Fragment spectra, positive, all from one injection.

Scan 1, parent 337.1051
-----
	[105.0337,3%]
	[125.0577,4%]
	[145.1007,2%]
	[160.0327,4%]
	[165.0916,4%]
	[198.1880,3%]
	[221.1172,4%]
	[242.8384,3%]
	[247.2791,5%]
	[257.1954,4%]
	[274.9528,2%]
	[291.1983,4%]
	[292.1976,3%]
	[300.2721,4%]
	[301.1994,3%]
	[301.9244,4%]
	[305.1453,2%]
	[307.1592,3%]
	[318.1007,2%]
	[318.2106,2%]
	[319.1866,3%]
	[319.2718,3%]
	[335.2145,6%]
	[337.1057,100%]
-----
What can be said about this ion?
Composition C18H18NaO5+; not identified further. This ion alone may not settle the call. It comes off at 5.5 min.

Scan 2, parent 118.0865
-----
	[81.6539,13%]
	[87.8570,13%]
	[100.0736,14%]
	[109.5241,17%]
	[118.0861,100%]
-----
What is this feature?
Tentative composition C5H12NO2+. A better scan would help confirm this. It comes off at 5.5 min.

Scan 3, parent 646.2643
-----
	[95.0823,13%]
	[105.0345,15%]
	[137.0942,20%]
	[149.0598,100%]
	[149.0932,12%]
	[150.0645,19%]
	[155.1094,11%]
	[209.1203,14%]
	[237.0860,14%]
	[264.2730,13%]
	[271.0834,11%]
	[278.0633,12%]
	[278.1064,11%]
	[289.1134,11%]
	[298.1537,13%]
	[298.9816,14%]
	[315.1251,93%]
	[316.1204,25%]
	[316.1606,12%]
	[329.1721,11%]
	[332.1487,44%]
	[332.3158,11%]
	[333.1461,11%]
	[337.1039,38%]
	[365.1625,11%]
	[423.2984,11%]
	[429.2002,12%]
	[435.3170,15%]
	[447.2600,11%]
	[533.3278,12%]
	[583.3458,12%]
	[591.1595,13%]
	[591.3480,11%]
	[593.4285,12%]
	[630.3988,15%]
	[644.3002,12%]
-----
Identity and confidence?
Likely Diethylene glycol dibenzoate, O=C(OCCOCCOC(=O)c1ccccc1)c1ccccc1 (C18H18O5, [2M+NH4]+). This ion alone may not settle the call. It comes off at 5.6 min.
Fragment ions: 105.0345 C7H5O+ benzoyl; 149.0598 C9H9O2+ (*CCOC(=O)c1ccccc1); 289.1134 C9H21O10+; 316.1204 C17H18NO5+; 316.1606 C11H26NO9+; 329.1721 C20H25O4+; 332.1487 C18H22NO5+; 333.1461 C22H21O3+

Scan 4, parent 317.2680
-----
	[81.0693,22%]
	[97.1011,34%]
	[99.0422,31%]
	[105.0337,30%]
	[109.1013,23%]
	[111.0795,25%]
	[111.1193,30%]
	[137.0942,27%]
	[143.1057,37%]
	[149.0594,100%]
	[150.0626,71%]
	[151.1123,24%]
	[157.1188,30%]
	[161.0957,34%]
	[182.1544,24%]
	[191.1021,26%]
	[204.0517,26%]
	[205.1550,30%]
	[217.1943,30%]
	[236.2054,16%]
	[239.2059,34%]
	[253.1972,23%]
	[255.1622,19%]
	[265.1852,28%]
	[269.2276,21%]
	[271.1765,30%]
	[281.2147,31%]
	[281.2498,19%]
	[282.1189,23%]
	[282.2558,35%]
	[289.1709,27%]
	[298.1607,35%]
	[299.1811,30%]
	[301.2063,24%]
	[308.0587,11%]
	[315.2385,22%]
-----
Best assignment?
Tentative composition C18H37O4+. Some main peaks are unassigned, so the spectrum may be mixed. It comes off at 5.7 min.

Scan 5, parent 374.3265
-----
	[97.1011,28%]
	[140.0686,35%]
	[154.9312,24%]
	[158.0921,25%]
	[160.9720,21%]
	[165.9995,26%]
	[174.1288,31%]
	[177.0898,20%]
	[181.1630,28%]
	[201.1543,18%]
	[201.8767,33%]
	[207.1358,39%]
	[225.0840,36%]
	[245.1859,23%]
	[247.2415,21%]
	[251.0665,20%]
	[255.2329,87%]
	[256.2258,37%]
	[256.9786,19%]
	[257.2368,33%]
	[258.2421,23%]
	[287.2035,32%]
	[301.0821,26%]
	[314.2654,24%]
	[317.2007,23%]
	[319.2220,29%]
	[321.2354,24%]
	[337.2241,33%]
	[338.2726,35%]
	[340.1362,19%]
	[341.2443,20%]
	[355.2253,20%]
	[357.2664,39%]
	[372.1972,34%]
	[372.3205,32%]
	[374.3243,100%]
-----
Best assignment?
Tentative composition C21H44NO4+. A better scan would help confirm this. Some main peaks are unassigned, so the spectrum may be mixed. It comes off at 5.8 min.

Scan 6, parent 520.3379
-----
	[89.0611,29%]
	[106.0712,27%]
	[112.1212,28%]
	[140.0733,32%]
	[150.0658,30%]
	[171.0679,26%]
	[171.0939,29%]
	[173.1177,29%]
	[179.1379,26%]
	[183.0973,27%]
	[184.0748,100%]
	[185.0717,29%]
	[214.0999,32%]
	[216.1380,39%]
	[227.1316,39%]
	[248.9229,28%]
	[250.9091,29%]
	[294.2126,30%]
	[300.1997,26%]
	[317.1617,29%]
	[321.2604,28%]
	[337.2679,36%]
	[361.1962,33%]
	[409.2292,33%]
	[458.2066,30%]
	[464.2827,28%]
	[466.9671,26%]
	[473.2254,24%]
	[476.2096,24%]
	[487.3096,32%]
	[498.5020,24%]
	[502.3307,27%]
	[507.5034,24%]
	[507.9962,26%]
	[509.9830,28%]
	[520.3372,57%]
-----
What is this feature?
Tentative composition C26H51NO7P+. A better scan would help confirm this. It comes off at 5.8 min.

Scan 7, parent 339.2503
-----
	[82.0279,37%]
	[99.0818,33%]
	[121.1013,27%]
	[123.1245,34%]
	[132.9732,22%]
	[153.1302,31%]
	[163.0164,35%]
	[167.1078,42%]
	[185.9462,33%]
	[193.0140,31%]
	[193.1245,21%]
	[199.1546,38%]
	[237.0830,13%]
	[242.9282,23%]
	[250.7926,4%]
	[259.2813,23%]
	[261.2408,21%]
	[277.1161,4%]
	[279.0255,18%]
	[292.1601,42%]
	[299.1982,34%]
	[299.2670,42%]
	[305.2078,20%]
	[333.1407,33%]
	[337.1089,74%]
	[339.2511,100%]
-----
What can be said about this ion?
Composition C18H36NaO4+; not identified further. This ion alone may not settle the call. Some main peaks are unassigned, so the spectrum may be mixed. It comes off at 5.8 min.

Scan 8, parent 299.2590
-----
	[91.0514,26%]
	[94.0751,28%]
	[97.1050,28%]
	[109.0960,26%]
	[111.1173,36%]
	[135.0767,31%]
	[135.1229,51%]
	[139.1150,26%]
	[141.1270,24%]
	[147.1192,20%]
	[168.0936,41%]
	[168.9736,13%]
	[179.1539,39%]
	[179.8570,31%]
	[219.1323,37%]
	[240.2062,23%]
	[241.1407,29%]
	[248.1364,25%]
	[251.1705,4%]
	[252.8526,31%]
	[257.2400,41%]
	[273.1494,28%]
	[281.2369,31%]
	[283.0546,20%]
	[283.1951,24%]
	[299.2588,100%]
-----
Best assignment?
Tentative composition C18H35O3+. A better scan would help confirm this. Some main peaks are unassigned, so the spectrum may be mixed. It comes off at 5.8 min.

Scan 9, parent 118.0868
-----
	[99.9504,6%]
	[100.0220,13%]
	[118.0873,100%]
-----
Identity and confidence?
Tentative composition C5H12NO2+. It comes off at 5.8 min.

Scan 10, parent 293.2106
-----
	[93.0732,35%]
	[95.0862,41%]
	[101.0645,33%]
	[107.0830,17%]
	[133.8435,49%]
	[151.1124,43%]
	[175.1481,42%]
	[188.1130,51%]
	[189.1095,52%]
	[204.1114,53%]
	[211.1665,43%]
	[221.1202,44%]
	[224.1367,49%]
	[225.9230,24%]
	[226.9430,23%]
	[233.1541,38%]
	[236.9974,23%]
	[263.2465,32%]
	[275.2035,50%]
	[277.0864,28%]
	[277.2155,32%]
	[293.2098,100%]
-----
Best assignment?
Tentative composition C18H29O3+. The call may need more than this one scan. Some main peaks are unassigned, so the spectrum may be mixed. It comes off at 5.8 min.

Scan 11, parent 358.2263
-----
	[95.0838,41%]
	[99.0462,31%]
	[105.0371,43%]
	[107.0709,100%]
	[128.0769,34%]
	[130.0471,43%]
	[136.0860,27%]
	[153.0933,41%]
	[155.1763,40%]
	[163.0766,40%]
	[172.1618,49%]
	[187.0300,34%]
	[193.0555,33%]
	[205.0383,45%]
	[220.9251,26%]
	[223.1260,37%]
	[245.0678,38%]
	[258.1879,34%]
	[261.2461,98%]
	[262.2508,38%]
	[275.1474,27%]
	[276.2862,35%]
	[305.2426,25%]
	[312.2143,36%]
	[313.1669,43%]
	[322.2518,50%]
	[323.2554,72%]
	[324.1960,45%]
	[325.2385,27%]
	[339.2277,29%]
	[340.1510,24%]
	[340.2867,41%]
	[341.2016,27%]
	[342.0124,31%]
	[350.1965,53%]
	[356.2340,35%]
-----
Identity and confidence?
Composition C15H36NO6S+; not identified further. A better scan would help confirm this. Some main peaks are unassigned, so the spectrum may be mixed. It comes off at 5.8 min.

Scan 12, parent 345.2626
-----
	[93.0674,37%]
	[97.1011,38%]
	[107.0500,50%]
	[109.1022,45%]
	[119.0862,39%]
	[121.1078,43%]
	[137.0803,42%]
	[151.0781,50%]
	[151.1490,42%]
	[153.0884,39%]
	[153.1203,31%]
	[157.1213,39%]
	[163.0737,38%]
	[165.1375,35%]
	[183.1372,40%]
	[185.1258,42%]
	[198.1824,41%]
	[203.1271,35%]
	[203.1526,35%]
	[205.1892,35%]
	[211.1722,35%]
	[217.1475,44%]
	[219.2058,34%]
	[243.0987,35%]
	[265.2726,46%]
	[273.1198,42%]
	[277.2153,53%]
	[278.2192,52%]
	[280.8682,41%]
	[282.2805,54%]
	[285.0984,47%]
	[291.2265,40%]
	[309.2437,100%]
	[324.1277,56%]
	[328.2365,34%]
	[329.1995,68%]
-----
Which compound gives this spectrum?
Tentative composition C19H37O5+. Some main peaks are unassigned, so the spectrum may be mixed. It comes off at 5.8 min.

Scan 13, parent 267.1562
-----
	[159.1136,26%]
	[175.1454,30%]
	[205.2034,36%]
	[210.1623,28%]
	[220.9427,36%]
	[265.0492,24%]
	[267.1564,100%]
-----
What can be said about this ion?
Composition C13H24NaO4+; not identified further. This ion alone may not settle the call. It comes off at 5.9 min.

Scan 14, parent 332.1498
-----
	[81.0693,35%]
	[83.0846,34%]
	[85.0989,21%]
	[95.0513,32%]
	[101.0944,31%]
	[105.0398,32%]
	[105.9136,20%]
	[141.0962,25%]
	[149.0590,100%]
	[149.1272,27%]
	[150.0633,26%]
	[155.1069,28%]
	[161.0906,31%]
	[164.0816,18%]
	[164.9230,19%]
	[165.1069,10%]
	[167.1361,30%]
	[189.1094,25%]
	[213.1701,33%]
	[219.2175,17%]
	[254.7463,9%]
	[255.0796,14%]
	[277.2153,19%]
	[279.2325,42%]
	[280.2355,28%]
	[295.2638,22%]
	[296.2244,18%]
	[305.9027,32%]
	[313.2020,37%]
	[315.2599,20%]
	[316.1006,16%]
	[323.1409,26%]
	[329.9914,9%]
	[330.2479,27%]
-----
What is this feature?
Tentative composition C18H22NO5+. Some main peaks are unassigned, so the spectrum may be mixed. It comes off at 5.9 min.

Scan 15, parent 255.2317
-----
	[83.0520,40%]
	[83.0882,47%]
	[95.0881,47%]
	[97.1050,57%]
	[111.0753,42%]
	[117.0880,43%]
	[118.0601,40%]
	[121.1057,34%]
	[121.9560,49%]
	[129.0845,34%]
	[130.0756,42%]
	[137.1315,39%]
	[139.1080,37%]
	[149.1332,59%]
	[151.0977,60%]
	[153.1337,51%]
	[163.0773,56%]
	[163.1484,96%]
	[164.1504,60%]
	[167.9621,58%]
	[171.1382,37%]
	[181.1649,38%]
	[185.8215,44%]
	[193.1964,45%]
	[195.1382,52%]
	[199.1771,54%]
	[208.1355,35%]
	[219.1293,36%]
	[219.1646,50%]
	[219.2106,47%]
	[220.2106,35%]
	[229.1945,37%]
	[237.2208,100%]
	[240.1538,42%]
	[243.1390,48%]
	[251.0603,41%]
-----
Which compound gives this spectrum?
Composition C16H31O2+; not identified further. Some main peaks are unassigned, so the spectrum may be mixed. It comes off at 5.9 min.

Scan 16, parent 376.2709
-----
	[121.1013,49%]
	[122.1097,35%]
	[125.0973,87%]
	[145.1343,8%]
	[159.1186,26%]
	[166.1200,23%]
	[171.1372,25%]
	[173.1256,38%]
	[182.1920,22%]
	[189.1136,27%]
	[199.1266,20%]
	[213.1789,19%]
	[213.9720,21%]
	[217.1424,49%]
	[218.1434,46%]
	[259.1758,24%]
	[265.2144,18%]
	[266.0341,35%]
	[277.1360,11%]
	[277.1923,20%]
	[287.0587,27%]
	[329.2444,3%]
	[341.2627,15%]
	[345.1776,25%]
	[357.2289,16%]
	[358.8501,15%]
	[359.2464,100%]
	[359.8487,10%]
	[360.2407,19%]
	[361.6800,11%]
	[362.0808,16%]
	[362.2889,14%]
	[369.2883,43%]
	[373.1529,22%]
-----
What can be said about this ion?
Small ions: 125.0973 C8H13O+, 121.1013 C9H13+. It comes off at 5.9 min.

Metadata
Species: Homo sapiens
Instrument: maXis
Material: skin swab, Face
Treatment: personal products resumed
Clinical group: healthy
Method: C18 positive ESI, maXis Q-TOF
Time: week 9
Project: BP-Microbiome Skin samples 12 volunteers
